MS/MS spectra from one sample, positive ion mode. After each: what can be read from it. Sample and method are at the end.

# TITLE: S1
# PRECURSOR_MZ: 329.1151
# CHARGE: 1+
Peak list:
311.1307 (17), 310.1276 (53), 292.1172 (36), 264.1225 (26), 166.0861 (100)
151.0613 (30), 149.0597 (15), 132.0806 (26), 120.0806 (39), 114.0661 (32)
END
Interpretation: Low-mass fragments fit 151.0613 C6H7N4O+, 132.0806 C9H10N+, 120.0806 C8H10N+, 114.0661 C4H8N3O+. Often a marker: 120.0806 (phenylalanine immonium); isomers are possible. tR 0.5 min.

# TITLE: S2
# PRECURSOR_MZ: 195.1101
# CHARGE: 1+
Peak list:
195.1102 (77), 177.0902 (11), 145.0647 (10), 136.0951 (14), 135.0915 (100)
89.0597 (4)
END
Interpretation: [M+Na]+ of C8H16N2O2, probably N-(4-acetamidobutyl)acetamide, CC(=O)NCCCCNC(C)=O. Class: Carboxylic acids and derivatives. Another ion of the same compound would help confirm this. Estimated probability 0.73. tR 0.5 min.
Peak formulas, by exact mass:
- 135.0915: C8H11N2+
- 195.1102: C8H16N2NaO2+ precursor

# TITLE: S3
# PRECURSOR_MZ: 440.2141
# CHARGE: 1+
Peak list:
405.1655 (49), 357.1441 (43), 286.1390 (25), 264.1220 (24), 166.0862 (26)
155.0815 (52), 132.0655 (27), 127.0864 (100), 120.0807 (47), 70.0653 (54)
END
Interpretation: Tentatively NCC(=O)N1CCCC1C(=O)N1CC(O)CC1C(=O)NCC(=O)N1CCCC1C(=O)O or a related isomer (C19H29N5O7, [M+H]+). Estimated probability 0.52. tR 0.5 min.
Chance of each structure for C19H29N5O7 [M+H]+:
- NCC(=O)N1CCCC1C(=O)N1CC(O)CC1C(=O)NCC(=O)N1CCCC1C(=O)O: 35%
- not listed: 65%
Peak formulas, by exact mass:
- 70.0653: C4H8N+
- 120.0807: C8H10N+
- 127.0864: C6H11N2O+
- 132.0655: C5H10NO3+
- 155.0815: C7H11N2O2+
- 166.0862: C9H12NO2+
- 264.1220: C14H18NO4+
- 286.1390: C12H20N3O5+

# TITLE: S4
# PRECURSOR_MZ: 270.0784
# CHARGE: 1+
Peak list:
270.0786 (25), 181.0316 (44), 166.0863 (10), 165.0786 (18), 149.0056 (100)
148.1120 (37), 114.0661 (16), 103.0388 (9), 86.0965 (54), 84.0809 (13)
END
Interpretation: Low-mass fragments fit 148.1120 C10H14N+, 103.0388 C4H7O3+, 86.0965 C5H12N+, 84.0809 C5H10N+. Often a marker: 86.0965 (leucine or isoleucine immonium); isomers are possible. Candidate ion formulas, none certain: C12H16NO4S+ (84% of fragment height). tR 0.7 min.

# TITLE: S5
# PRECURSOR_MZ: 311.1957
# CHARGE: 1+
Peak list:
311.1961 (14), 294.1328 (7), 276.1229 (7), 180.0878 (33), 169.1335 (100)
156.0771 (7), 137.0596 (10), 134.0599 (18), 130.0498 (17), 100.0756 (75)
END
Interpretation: Ion formula probably C16H27N2O4+. The call may need more than this one scan. Estimated probability 0.65. tR 0.8 min.
Peak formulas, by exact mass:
- 100.0756: C5H10NO+
- 130.0498: C5H8NO3+
- 134.0599: C8H8NO+
- 137.0596: C8H9O2+
- 169.1335: C9H17N2O+
- 311.1961: C16H27N2O4+ precursor

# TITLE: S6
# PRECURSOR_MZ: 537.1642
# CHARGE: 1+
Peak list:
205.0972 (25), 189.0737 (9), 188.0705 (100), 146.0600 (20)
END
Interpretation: Candidate ion formulas, none certain: C23H29N4O9S+ (100% of fragment height). tR 0.9 min.

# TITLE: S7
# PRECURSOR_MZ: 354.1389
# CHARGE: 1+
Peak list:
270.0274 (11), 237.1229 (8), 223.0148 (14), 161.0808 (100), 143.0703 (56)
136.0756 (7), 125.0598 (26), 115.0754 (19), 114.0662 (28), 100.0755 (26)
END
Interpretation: Low-mass fragments fit 161.0808 C7H13O4+, 143.0703 C7H11O3+, 136.0756 C8H10NO+, 125.0598 C7H9O2+, 115.0754 C6H11O2+, 114.0662 C4H8N3O+, 100.0755 C5H10NO+. tR 0.9 min.

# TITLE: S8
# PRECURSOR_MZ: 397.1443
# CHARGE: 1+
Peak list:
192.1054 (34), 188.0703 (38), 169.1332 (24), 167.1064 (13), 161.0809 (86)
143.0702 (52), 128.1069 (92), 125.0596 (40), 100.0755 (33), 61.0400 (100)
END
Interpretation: Low-mass fragments fit 161.0809 C7H13O4+, 143.0702 C7H11O3+, 128.1069 C7H14NO+, 125.0596 C7H9O2+, 100.0755 C5H10NO+. tR 1.0 min.

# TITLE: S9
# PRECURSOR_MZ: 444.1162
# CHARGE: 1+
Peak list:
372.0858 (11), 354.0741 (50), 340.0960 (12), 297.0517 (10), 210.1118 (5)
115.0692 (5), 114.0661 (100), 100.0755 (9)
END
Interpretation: Low-mass fragments fit 114.0661 C4H8N3O+, 100.0755 C5H10NO+. tR 1.2 min.

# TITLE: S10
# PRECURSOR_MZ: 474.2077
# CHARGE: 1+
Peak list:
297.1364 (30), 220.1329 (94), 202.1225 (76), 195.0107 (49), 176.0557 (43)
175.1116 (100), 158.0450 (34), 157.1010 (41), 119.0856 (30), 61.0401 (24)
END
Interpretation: Low-mass fragments fit 157.1010 C12H13+, 119.0856 C9H11+. Candidate ion formulas, none certain: C20H32N3O10+ (91% of fragment height). tR 1.2 min.

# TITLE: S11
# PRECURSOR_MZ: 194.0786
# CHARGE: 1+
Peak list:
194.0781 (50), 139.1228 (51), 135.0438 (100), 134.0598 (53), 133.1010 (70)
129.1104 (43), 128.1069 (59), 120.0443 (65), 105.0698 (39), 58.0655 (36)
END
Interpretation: Ion C8H13NNaO3+, likely [M+Na]+ of C8H13NO3; structure open. Another ion of the same compound would help confirm this. Estimated probability 0.78. tR 1.2 min.
Peak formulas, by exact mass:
- 58.0655: C3H8N+
- 105.0698: C8H9+
- 120.0443: C7H6NO+
- 134.0598: C8H8NO+
- 135.0438: C8H7O2+
- 194.0781: C8H13NNaO3+ precursor

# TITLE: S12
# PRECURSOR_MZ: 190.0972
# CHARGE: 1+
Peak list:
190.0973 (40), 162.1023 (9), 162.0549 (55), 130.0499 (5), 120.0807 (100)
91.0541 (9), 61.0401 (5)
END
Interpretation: Composition C10H12N3O+; not identified further. A better scan would help confirm this. Estimated probability 0.98. tR 1.6 min.
Peak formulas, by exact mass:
- 91.0541: C7H7+
- 120.0807: C8H10N+
- 162.1023: C9H12N3+
- 190.0973: C10H12N3O+ precursor

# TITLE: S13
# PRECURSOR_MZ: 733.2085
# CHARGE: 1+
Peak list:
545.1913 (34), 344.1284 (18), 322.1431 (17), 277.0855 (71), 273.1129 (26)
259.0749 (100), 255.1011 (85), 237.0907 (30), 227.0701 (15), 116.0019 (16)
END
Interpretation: Unassigned. tR 1.7 min.

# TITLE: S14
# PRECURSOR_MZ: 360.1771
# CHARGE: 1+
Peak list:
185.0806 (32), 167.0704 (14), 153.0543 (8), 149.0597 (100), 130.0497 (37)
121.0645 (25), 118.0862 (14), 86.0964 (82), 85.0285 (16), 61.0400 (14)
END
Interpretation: Ion C15H26N3O7+, likely [M+H]+ of C15H25N3O7; structure open. Estimated probability 0.90. tR 1.8 min.
Chance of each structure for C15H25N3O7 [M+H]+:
- CC(=O)NC(CCC(=O)NC(CC(C)C)C(=O)NCC(=O)O)C(=O)O (in silico): 12%
- not listed: 88%
Peak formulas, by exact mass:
- 85.0285: C4H5O2+
- 86.0964: C5H12N+
- 118.0862: C5H12NO2+
- 121.0645: C8H9O+
- 130.0497: C5H8NO3+
- 149.0597: C9H9O2+
- 153.0543: C8H9O3+
- 167.0704: C9H11O3+
- 185.0806: C9H13O4+

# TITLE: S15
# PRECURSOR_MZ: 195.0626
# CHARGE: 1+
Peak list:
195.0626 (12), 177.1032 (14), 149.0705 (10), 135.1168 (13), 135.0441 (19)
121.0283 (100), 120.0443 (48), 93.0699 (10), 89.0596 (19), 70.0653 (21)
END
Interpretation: Low-mass fragments fit 93.0699 C7H9+, 89.0596 C4H9O2+. Often a marker: 89.0596 (polyethylene glycol unit); isomers are possible. tR 2.0 min.

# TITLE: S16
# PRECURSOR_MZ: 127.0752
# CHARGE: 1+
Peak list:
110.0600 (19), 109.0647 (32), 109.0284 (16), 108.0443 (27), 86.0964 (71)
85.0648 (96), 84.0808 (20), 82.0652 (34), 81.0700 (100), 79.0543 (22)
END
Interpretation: Mass differences fit H2O to 109.0647, C2H2O to 85.0648, CH2O2 to 81.0700. Low-mass fragments fit 109.0647 C7H9O+, 85.0648 C5H9O+, 82.0652 C5H8N+, 81.0700 C6H9+, 79.0543 C6H7+. tR 2.0 min.

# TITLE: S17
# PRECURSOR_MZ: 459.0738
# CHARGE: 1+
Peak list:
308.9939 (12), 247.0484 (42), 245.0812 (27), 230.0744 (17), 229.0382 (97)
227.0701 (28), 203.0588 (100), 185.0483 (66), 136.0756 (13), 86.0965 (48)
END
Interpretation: Low-mass fragments fit 136.0756 C8H10NO+, 86.0965 C5H12N+. Often a marker: 86.0965 (leucine or isoleucine immonium); isomers are possible. tR 2.0 min.

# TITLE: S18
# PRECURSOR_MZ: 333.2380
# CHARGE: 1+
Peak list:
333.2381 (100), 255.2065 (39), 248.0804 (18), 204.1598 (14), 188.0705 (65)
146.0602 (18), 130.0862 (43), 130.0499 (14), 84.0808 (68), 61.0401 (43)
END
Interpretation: Ion formula probably C16H33N2O5+. Another ion of the same compound would help confirm this. Estimated probability 0.80. tR 2.1 min.
Peak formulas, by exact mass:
- 84.0808: C5H10N+
- 130.0499: C5H8NO3+
- 130.0862: C6H12NO2+
- 146.0602: C9H8NO+
- 204.1598: C10H22NO3+
- 255.2065: C14H27N2O2+
- 333.2381: C16H33N2O5+ precursor

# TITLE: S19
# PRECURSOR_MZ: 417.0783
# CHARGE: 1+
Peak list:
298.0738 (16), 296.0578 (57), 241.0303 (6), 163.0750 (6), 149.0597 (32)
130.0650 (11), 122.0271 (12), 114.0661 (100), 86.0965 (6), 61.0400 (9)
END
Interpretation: Low-mass fragments fit 130.0650 C9H8N+, 114.0661 C4H8N3O+, 86.0965 C5H12N+. tR 2.2 min.

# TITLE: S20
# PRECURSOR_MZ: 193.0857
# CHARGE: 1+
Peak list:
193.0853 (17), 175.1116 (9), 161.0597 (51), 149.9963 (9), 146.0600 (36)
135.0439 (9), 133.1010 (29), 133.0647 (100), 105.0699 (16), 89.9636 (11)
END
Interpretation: Ion C11H13O3+, likely [M+H]+ of C11H12O3; structure open. Estimated probability 0.83. tR 2.2 min.
Peak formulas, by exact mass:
- 105.0699: C8H9+
- 133.0647: C9H9O+
- 135.0439: C8H7O2+
- 161.0597: C10H9O2+
- 193.0853: C11H13O3+ precursor

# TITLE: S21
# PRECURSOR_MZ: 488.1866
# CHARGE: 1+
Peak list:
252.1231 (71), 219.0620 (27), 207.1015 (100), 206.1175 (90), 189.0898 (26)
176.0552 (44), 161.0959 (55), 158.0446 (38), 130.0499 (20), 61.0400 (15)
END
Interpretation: Candidate ion formulas, none certain: C20H30N3O11+ (100% of fragment height). Under C20H30N3O11+: main product ions: 252.1231 C13H18NO4+, 219.0620 C7H11N2O6+, 207.1015 C12H15O3+, 206.1175 C12H16NO2+, 176.0552 C6H10NO5+, 161.0959 C11H13O+, 158.0446 C6H8NO4+, 130.0499 C5H8NO3+. tR 2.2 min.

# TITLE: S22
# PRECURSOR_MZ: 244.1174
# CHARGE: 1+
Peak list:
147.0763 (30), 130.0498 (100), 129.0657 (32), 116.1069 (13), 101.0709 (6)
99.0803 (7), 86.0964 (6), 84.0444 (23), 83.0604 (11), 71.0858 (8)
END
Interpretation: Ion formula probably C11H18NO5+. Another ion of the same compound would help confirm this. Estimated probability 0.81. tR 2.3 min.
Peak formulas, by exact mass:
- 71.0858: C5H11+
- 84.0444: C4H6NO+
- 86.0964: C5H12N+
- 99.0803: C6H11O+
- 116.1069: C6H14NO+
- 130.0498: C5H8NO3+

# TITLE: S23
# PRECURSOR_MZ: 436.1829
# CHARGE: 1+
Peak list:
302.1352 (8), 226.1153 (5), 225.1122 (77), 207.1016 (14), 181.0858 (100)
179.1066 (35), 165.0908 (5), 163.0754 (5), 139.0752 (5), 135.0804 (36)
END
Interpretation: Low-mass fragments fit 135.0804 C9H11O+. tR 2.3 min.

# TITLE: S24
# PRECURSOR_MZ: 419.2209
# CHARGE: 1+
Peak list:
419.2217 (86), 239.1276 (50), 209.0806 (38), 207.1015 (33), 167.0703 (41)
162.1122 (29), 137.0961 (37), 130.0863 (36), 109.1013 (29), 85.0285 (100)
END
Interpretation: Low-mass fragments fit 137.0961 C9H13O+, 130.0863 C6H12NO2+, 109.1013 C8H13+, 85.0285 C4H5O2+. Candidate ion formulas, none certain: C19H35N2O6S+ (92% of fragment height). tR 2.3 min.

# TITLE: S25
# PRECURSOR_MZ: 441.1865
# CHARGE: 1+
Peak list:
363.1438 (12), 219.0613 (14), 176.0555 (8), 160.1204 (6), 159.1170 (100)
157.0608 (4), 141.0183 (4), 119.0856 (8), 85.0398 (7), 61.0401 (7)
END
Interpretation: Candidate ion formulas, none certain: C20H29N2O9+ (97% of fragment height). If right, neutral C20H28N2O9, [M+H]+. Under C20H29N2O9+: assigned ions: 363.1438 C19H23O7+, 219.0613 C7H11N2O6+, 176.0555 C6H10NO5+, 159.1170 C12H15+, 157.0608 C6H9N2O3+, 141.0183 C6H5O4+, 119.0856 C9H11+, 85.0398 C3H5N2O+. tR 2.4 min.

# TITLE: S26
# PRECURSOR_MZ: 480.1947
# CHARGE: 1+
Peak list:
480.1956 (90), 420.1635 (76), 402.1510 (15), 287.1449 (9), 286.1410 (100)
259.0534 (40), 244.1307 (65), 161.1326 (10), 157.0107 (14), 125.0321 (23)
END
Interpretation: Low-mass fragments fit 161.1326 C12H17+. tR 2.5 min.

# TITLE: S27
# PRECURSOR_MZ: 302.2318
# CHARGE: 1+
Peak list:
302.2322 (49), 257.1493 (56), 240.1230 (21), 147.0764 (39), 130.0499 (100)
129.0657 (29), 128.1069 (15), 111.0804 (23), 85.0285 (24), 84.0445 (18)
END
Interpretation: Ion formula probably C16H32NO4+. The call may need more than this one scan. Estimated probability 0.55. tR 2.6 min.
Peak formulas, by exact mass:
- 84.0445: C4H6NO+
- 85.0285: C4H5O2+
- 111.0804: C7H11O+
- 128.1069: C7H14NO+
- 130.0499: C5H8NO3+
- 302.2322: C16H32NO4+ precursor

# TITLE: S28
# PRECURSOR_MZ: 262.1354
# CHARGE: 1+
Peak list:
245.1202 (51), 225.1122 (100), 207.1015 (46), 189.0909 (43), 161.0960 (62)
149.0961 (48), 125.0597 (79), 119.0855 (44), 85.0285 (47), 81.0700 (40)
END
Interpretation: Low-mass fragments fit 119.0855 C9H11+, 81.0700 C6H9+. tR 2.6 min.

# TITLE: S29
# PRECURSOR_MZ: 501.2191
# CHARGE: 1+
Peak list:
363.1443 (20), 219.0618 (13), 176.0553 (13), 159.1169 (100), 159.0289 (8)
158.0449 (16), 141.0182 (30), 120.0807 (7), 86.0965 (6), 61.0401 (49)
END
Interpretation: Low-mass fragments fit 159.1169 C12H15+, 159.0289 C6H7O5+, 158.0449 C6H8NO4+, 120.0807 C8H10N+, 86.0965 C5H12N+. Candidate ion formulas, none certain: C21H33N4O10+ (100% of fragment height). tR 2.6 min.

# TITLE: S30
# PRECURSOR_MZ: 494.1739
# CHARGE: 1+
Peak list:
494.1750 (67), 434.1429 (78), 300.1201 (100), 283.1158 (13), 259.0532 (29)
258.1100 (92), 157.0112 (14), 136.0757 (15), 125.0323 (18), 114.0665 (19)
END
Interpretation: Low-mass fragments fit 136.0757 C8H10NO+. Often a marker: 136.0757 (tyrosine immonium); isomers are possible. tR 2.7 min.

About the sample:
Species: Homo sapiens
Instrument: Q Exactive
This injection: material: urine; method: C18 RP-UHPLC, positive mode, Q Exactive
Project: IIN - Seed Urine Data
Tags: Urine, Diabetes, Human
